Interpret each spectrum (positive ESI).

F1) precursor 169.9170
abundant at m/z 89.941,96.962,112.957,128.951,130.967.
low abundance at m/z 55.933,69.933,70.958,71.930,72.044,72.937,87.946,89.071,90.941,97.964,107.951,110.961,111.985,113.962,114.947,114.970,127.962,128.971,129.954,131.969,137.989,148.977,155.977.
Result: Likely inorganic or metal-containing ion. (p = 0.80). Elutes at 736 s.

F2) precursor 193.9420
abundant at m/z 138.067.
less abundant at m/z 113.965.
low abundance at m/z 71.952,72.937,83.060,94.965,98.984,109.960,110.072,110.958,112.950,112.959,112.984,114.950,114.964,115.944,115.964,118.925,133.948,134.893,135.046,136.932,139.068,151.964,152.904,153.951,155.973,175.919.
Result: Likely inorganic or metal-containing ion. (p = 0.80). Elutes at 717 s.

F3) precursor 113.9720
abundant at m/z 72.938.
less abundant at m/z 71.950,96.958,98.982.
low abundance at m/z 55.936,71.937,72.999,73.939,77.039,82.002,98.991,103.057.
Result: Likely inorganic or metal-containing ion. (p = 0.80). Elutes at 749 s.

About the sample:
Organism: Camellia sinensis
This injection: material: green tea
Title: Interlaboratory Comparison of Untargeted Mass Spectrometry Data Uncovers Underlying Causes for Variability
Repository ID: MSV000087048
